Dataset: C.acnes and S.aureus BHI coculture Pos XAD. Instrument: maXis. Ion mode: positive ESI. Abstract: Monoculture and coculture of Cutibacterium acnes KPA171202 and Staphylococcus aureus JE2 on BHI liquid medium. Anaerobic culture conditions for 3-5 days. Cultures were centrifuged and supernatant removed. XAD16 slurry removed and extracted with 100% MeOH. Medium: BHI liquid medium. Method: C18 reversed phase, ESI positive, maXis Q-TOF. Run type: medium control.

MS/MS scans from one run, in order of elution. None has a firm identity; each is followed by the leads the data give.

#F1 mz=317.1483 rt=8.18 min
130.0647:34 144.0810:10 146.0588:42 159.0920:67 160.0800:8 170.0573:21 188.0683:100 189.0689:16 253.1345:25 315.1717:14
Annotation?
Likely formula C17H20N2O4 ([M+H]+, ion C17H21N2O4+). Likely class: Carboxylic acids and derivatives. Confidence 0.89.
Ranked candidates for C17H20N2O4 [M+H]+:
- 3-(1H-indol-3-yl)-2-(oxane-3-carbonylamino)propanoic acid, O=C(NC(Cc1c[nH]c2ccccc12)C(=O)O)C1CCCOC1, p=0.04
- CC1CCC(C(=O)NC(Cc2c[nH]c3ccccc23)C(=O)O)O1, p=0.04
- 3-(1H-indol-3-yl)-2-(oxane-4-carbonylamino)propanoic acid, O=C(NC(Cc1c[nH]c2ccccc12)C(=O)O)C1CCOCC1, p=0.04
- not listed, p=0.88

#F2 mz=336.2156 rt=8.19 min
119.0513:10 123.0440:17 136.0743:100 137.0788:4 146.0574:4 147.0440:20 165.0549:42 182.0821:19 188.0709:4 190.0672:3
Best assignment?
[M+H]+ of C19H29NO4; a weak lead is C10:0 N-Acyl Tyrosine, CCCCCCCCCC(=O)NC(Cc1ccc(O)cc1)C(=O)O or something close to it. This scan alone may not settle the call. Confidence 0.69.
Ranked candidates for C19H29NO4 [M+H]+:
- C10:0 N-Acyl Tyrosine, CCCCCCCCCC(=O)NC(Cc1ccc(O)cc1)C(=O)O, p=0.39
- not listed, p=0.61

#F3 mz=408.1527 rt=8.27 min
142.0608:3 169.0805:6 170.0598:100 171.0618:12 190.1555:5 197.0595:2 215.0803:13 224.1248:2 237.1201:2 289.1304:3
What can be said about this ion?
Likely formula C22H21N3O5 ([M+H]+, ion C22H22N3O5+). Confidence 0.78.

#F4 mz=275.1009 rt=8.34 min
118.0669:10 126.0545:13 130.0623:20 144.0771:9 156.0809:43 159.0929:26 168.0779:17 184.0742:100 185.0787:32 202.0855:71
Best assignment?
Small ions: 156.0809 C11H10N+. Formula candidates: C14H15N2O4+ (score 0.65, explains 63%). The first would be C14H14N2O4 as [M+H]+. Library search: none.

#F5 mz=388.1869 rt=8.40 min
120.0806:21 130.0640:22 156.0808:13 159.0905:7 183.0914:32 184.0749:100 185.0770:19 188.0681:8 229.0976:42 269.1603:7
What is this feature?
Small ions: 159.0905 C10H11N2+, 156.0808 C11H10N+, 130.0640 C9H8N+, 120.0806 C8H10N+. Possible markers: 130.0640 (indole methylene), 120.0806 (phenylalanine immonium). No formula scored well. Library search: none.

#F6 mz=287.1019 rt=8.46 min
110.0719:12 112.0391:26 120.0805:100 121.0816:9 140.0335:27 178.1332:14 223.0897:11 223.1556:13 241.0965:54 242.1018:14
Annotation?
Precursor loses CH2O2 to 241.0965. [M+H]+ of C15H14N2O4; best candidate, uncertain: O=C(NC(Cc1ccccc1)C(=O)O)c1ncccc1O. Confidence 0.57.
Ranked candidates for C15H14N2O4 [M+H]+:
- O=C(NC(Cc1ccccc1)C(=O)O)c1ncccc1O, p=0.57
- not listed, p=0.43

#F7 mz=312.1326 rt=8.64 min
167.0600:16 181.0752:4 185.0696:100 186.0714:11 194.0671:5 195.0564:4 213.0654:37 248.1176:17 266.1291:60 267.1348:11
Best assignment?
Precursor loses CH2O2 + H2O to 248.1176. [M+H]+ of C17H17N3O3; best candidate, uncertain: CC(C)C(NC(=O)c1cc2c(cn1)[nH]c1ccccc12)C(=O)O. Confidence 0.57.
Ranked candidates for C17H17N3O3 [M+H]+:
- CC(C)C(NC(=O)c1cc2c(cn1)[nH]c1ccccc12)C(=O)O, p=0.57
- CC(C)C(NC(=O)c1nccc2c1[nH]c1ccccc12)C(=O)O (in silico), p=0.05
- not listed, p=0.38

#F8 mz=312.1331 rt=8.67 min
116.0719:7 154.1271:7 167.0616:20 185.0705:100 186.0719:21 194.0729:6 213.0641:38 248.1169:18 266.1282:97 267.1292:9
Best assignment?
Precursor loses CH2O2 to 266.1282, CH2O2 + H2O to 248.1169. [M+H]+ of C17H17N3O3; best candidate, uncertain: CC(C)C(NC(=O)c1cc2c(cn1)[nH]c1ccccc12)C(=O)O. Confidence 0.56.
Ranked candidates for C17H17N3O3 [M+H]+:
- CC(C)C(NC(=O)c1cc2c(cn1)[nH]c1ccccc12)C(=O)O, p=0.56
- CC(C)C(NC(=O)c1nccc2c1[nH]c1ccccc12)C(=O)O (in silico), p=0.05
- not listed, p=0.39

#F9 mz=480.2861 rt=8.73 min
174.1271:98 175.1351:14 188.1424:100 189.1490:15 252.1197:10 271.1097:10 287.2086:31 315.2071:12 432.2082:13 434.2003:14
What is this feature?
Likely formula C28H37N3O4 ([M+H]+, ion C28H38N3O4+). This scan alone may not settle the call. Confidence 0.76.

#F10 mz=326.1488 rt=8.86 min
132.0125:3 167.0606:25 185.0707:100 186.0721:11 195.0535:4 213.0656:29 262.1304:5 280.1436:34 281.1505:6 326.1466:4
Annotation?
Precursor loses CH2O2 to 280.1436. [M+H]+ of C18H19N3O3; a weak lead is CC(C)CC(NC(=O)c1cc2c(cn1)[nH]c1ccccc12)C(=O)O or something close to it. Likely class: Carboxylic acids and derivatives. Confidence 0.52.
Ranked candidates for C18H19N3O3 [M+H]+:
- CC(C)CC(NC(=O)c1cc2c(cn1)[nH]c1ccccc12)C(=O)O, p=0.52
- CCC(C)C(NC(=O)c1cc2c(cn1)[nH]c1ccccc12)C(=O)O, p=0.07
- not listed, p=0.41

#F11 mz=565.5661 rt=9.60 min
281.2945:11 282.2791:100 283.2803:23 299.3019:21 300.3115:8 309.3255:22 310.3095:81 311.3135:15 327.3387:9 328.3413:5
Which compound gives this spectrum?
Likely N-[2-(hexadecanoylamino)ethyl]octadecanamide, CCCCCCCCCCCCCCCCCC(=O)NCCNC(=O)CCCCCCCCCCCCCCC or a close isomer (C36H72N2O2, [M+H]+). Confidence 0.72.
Ranked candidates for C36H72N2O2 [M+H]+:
- N-[2-(hexadecanoylamino)ethyl]octadecanamide, CCCCCCCCCCCCCCCCCC(=O)NCCNC(=O)CCCCCCCCCCCCCCC, p=0.72
- not listed, p=0.28

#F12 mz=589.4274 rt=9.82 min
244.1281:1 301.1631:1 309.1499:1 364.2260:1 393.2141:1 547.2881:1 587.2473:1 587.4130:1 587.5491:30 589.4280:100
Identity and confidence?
Tentative composition C30H62NaO9+. Another ion of the same compound would help confirm this.

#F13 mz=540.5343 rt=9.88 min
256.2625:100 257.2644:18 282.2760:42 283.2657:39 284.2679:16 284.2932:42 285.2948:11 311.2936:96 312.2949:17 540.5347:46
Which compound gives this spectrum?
Tentative composition C34H70NO3+. This scan alone may not settle the call. Confidence 0.86.

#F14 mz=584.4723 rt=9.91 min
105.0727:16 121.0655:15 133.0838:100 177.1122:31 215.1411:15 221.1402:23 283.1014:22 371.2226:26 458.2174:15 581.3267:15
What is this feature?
Tentative composition C30H66NO9+. This scan alone may not settle the call. Much of the strong signal is not assigned to this ion.

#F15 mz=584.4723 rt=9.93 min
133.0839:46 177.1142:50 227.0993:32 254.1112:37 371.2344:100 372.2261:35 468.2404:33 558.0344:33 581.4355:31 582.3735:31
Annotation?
Tentative composition C30H66NO9+. Much of the strong signal is not assigned to this ion.
